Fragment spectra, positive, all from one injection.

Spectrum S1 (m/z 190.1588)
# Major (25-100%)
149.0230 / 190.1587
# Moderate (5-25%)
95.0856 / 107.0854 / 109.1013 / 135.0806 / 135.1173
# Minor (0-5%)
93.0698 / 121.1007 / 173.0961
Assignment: Fragment formulas: 135.1173 C10H15+, 109.1013 C8H13+, 107.0854 C8H11+, 95.0856 C7H11+. Tentative composition C13H20N+. Retention 7.6 min.

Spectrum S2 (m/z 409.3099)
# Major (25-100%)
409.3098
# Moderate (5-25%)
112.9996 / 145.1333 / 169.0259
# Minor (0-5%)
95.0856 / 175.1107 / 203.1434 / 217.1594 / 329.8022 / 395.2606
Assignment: Tentative composition C28H41O2+. A better scan would help confirm this. Retention 7.6 min.

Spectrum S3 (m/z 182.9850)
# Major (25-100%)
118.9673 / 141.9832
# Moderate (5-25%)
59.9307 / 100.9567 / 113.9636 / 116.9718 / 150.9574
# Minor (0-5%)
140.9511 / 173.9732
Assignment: Reads as inorganic or metal-containing ion. Retention 7.5 min.

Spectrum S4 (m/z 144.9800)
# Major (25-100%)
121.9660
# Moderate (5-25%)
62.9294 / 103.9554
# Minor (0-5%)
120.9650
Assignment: Reads as inorganic or metal-containing ion. A better scan would help confirm this. Retention 7.6 min.

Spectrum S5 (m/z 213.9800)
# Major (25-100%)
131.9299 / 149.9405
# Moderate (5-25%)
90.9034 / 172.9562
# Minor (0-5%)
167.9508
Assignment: Reads as inorganic or metal-containing ion. Retention 7.4 min.

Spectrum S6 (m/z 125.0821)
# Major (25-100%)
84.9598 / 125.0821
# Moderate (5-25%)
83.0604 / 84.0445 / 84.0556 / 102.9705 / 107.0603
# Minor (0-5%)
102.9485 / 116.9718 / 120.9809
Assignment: Fragment formulas: 84.0556 C3H6N3+, 83.0604 C4H7N2+. Likely formula C5H8N4 ([M+H]+, ion C5H9N4+). Retention 7.6 min.

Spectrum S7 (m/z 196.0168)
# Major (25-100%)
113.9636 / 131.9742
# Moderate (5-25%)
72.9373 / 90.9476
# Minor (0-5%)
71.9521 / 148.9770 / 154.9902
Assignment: Reads as inorganic or metal-containing ion. Retention 7.6 min.

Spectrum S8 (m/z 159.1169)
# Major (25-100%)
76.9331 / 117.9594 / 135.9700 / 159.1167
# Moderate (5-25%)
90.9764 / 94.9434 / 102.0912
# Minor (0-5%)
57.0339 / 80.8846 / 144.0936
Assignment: Composition C12H15+; not identified further. May be an in-source fragment. Much of the strong signal is not assigned to this ion. Retention 7.7 min.

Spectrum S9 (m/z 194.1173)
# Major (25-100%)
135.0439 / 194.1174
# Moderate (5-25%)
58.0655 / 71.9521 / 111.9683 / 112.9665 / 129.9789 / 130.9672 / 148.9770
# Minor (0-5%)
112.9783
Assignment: Main product ions: 135.0439 C8H7O2+, 58.0655 C3H8N+. Likely formula C11H16NO2 ([M]+, ion C11H16NO2+). Retention 7.5 min.
Structure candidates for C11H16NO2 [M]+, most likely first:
  0.53 (4-carboxyphenyl)methyl-trimethylazanium, C[N+](C)(C)Cc1ccc(C(=O)O)cc1
  0.47 not listed

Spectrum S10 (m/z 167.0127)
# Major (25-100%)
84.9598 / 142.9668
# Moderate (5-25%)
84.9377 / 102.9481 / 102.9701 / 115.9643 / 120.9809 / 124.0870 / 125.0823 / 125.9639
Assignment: Reads as inorganic or metal-containing ion. Retention 7.5 min.

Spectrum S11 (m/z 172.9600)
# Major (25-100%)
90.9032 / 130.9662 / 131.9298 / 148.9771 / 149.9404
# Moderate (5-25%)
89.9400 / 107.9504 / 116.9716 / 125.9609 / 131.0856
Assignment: Reads as inorganic or metal-containing ion. Retention 7.3 min.

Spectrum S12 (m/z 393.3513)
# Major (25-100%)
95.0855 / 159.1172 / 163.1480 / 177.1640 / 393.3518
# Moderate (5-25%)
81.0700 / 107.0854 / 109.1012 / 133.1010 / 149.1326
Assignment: Main product ions: 177.1640 C13H21+, 163.1480 C12H19+, 159.1172 C12H15+, 95.0855 C7H11+. Tentative composition C29H45+. Retention 7.7 min.
Structure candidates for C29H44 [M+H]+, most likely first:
  0.12 Cc1ccc2c(c1C)CCC1C2(C)CCC2C3(C)CCCC(C)(C)C3CCC12C
  0.88 not listed

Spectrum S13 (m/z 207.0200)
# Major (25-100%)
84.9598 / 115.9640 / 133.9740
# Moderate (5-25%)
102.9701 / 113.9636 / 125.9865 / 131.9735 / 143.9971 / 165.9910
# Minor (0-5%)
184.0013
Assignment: Reads as inorganic or metal-containing ion. Retention 7.5 min.

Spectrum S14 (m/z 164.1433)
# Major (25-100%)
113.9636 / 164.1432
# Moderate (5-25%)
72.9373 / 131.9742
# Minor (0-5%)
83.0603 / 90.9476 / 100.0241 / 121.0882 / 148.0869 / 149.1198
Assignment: Reads as inorganic or metal-containing ion. Retention 7.4 min.

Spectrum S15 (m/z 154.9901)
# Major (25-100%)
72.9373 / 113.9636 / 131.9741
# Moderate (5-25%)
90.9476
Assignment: Reads as inorganic or metal-containing ion. Retention 7.5 min.

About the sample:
Source: Rattus
MS platform: Q Exactive
Preparation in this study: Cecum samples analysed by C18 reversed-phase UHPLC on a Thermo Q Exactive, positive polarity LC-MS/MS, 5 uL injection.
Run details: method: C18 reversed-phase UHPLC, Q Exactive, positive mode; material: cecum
Study: SEED - Rat Cecum
Repository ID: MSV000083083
